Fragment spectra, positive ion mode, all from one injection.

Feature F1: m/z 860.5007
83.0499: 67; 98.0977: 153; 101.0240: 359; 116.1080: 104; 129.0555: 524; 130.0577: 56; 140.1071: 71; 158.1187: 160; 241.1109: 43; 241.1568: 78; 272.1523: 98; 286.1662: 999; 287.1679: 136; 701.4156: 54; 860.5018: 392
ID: Fragments with one fitting formula: 101.0240 C4H5O3+, 98.0977 C6H12N+. Eluted at 231 s.

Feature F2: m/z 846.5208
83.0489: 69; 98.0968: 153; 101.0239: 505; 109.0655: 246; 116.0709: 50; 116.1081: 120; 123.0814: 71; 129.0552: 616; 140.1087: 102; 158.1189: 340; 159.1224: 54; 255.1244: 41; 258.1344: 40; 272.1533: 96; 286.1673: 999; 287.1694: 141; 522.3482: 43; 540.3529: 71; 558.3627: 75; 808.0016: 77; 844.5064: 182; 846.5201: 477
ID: Fragments with one fitting formula: 140.1087 C8H14NO+, 101.0239 C4H5O3+, 98.0968 C6H12N+. Eluted at 242 s.

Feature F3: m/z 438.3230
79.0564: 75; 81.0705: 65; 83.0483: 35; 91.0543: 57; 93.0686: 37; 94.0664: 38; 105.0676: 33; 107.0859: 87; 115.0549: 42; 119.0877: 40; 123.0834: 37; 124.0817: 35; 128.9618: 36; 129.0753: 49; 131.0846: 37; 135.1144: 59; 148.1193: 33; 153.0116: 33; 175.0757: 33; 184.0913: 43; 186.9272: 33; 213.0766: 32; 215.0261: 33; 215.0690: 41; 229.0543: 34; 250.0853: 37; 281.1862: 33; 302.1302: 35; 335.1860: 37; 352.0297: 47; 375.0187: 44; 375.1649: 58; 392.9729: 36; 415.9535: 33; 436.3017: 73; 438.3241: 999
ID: Tentative composition C25H44NO5+. Eluted at 272 s.

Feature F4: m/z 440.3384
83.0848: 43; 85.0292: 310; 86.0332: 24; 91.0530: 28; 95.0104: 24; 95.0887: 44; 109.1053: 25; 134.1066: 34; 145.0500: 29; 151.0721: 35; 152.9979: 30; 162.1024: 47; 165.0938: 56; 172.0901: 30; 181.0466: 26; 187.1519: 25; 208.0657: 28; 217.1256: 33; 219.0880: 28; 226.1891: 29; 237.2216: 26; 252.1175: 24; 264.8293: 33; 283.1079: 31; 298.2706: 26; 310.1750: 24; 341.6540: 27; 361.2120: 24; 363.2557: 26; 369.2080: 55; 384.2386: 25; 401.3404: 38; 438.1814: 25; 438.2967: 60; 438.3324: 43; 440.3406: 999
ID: Tentative composition C25H46NO5+. Eluted at 276 s.

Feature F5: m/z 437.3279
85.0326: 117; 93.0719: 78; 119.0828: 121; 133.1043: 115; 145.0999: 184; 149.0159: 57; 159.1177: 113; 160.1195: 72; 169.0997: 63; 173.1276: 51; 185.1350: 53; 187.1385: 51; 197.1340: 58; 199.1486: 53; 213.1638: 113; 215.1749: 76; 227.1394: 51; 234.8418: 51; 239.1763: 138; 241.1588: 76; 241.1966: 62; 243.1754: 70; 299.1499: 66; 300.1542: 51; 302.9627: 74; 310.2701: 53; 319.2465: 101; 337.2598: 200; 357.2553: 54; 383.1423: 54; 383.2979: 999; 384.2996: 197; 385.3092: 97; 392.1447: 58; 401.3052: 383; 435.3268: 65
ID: Tentative composition C26H45O5+. Likely class: Steroids and steroid derivatives. Eluted at 299 s.
Structure candidates for C26H44O5 [M+H]+, most likely first: CCOC(=O)CCC(C)C1CCC2C3C(O)CC4CC(O)CCC4(C)C3CC(O)C12C: 20%; CCC1C(O)C2C(CC(O)C3(C)C(C(C)CCC(=O)O)CCC23)C2(C)CCC(O)CC12: 10%; CCC1C(O)C2C(CCC3(C)C2CC(O)C3C(C)CCC(=O)O)C2(C)CCC(O)CC12: 6%; CCC1(O)CC2CC(O)CCC2(C)C2CC(O)C3(C)C(C(C)CCC(=O)O)CCC3C21: 3%; CCC(CC(C)C1CCC2C3C(O)CC4CC(O)CCC4(C)C3CC(O)C12C)C(=O)O: 3%; other: 58%
Peaks: 159.1177 C12H15+; 185.1350 C14H17+; 197.1340 C15H17+; 199.1486 C15H19+; 213.1638 C16H21+; 383.2979 C26H39O2+ (3 H2O lost); 401.3052 C26H41O3+ (2 H2O lost)

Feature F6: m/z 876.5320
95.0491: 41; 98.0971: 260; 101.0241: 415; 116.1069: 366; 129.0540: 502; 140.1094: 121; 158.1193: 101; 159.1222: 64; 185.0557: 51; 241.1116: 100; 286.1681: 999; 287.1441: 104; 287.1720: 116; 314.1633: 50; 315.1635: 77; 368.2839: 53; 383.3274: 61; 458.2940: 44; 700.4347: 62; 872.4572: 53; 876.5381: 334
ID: Fragments with one fitting formula: 158.1193 C8H16NO2+, 101.0241 C4H5O3+, 98.0971 C6H12N+. Eluted at 257 s.

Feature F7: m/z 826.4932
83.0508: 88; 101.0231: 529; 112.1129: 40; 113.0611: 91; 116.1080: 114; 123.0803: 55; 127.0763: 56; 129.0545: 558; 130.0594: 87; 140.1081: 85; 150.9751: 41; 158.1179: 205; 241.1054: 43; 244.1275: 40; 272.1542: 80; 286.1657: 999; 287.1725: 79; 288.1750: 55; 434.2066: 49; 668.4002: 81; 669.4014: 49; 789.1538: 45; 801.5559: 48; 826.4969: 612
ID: Fragments with one fitting formula: 113.0611 C6H9O2+, 83.0508 C5H7O+. Eluted at 281 s.

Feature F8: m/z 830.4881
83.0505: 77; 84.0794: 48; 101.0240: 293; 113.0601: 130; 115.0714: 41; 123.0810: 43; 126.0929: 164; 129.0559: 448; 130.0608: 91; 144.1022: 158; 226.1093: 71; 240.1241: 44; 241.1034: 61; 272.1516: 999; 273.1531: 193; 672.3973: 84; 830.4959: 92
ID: Fragments with one fitting formula: 126.0929 C7H12NO+, 101.0240 C4H5O3+, 83.0505 C5H7O+. Eluted at 257 s.

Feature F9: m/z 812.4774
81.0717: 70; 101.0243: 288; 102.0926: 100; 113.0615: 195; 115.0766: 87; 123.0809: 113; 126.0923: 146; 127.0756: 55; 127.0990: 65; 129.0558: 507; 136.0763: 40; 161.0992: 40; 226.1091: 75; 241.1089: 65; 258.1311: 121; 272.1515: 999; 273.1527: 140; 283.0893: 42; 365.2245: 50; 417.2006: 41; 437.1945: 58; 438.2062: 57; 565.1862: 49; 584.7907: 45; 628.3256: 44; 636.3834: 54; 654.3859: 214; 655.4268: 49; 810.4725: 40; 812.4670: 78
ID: Fragments with one fitting formula: 115.0766 C6H11O2+, 113.0615 C6H9O2+, 102.0926 C5H12NO+, 101.0243 C4H5O3+. Eluted at 273 s.

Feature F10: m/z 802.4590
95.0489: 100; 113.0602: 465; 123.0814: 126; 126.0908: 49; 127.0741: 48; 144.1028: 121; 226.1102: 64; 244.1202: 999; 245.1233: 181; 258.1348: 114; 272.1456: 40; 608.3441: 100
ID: Likely formula C40H67NO15 ([M+H]+, ion C40H68NO15+). Likely class: Organooxygen compounds. Eluted at 249 s.
Peaks: 95.0489 C6H7O+; 113.0602 C6H9O2+; 123.0814 C8H11O+; 144.1028 C7H14NO2+; 226.1102 C11H16NO4+; 244.1202 C11H18NO5+; 258.1348 C12H20NO5+; 272.1456 C20H18N+

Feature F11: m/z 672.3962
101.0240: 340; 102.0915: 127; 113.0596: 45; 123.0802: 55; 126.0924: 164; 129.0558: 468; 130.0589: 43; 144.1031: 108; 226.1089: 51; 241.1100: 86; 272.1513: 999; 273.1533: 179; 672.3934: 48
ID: Formula candidates: C34H58NO12+, score 0.10. Fragments with one fitting formula: 101.0240 C4H5O3+. Eluted at 228 s.

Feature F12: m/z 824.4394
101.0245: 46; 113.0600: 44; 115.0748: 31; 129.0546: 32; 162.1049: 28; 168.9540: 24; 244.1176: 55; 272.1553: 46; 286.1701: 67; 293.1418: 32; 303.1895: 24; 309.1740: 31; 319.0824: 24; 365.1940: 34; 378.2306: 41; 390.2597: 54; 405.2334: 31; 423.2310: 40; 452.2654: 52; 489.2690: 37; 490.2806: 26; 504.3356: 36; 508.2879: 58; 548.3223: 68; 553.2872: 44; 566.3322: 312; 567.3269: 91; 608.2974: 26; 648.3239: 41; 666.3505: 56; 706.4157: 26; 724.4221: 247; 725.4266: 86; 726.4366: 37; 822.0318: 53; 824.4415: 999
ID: Fragments with one fitting formula: 101.0245 C4H5O3+. Eluted at 266 s.

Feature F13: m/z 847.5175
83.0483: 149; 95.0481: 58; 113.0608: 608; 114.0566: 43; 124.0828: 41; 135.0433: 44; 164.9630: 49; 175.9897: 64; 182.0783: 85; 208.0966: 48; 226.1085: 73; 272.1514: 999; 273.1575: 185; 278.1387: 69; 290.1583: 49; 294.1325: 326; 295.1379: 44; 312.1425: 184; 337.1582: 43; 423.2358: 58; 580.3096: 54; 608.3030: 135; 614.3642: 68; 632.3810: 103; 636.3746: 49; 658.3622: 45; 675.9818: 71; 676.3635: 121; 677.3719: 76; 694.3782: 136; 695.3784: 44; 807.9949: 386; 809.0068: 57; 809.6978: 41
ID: Tentative composition C42H75N2O15+. Another ion of the same compound would help confirm this. Eluted at 291 s.
Peaks: 113.0608 C6H9O2+; 114.0566 C5H8NO2+; 208.0966 C11H14NO3+; 226.1085 C11H16NO4+; 272.1514 C13H22NO5+; 278.1387 C15H20NO4+; 337.1582 C20H21N2O3+; 694.3782 C33H58O15+•

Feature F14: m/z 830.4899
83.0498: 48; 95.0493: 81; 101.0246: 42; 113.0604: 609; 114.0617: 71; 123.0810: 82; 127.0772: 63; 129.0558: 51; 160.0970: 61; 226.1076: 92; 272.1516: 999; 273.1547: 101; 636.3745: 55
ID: Likely formula C42H71NO15 ([M+H]+, ion C42H72NO15+). Eluted at 291 s.
Peaks: 83.0498 C5H7O+; 95.0493 C6H7O+; 101.0246 C4H5O3+; 113.0604 C6H9O2+; 123.0810 C8H11O+; 127.0772 C7H11O2+; 129.0558 C6H9O3+; 160.0970 C7H14NO3+; 226.1076 C11H16NO4+; 272.1516 C13H22NO5+

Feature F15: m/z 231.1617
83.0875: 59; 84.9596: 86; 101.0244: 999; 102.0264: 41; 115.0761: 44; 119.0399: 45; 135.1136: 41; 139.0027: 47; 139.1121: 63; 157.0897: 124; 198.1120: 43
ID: [M+H]+ of C12H22O4, probably Dibutyl succinate, CCCCOC(=O)CCC(=O)OCCCC. Likely class: Fatty Acyls. A better scan would help confirm this. Eluted at 304 s.
Structure candidates for C12H22O4 [M+H]+, most likely first: Dibutyl succinate, CCCCOC(=O)CCC(=O)OCCCC: 74%; other: 26%
Peaks: 101.0244 C4H5O3+; 115.0761 C6H11O2+; 139.1121 C9H15O+ (C3H8O3 lost)

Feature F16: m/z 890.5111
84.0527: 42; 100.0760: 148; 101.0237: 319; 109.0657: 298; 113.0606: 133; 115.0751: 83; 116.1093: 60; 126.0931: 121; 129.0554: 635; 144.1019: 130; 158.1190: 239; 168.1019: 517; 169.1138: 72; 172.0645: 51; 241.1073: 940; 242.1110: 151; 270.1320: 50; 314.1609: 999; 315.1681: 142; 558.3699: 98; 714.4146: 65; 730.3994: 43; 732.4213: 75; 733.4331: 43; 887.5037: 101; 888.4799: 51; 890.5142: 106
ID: Fragments with one fitting formula: 126.0931 C7H12NO+, 101.0237 C4H5O3+. Eluted at 228 s.

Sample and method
Species: Homo sapiens
Mass spectrometer: maXis
Study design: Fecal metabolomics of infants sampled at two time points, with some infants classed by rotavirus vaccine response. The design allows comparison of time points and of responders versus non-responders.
Recent antibiotic use: <1 week
Clinical group: rotavirus vaccine responder
Extract: ethanol extraction
Material: stool
Study: CMI - UVA Fecal Metabolomics 10.11.2018
Repository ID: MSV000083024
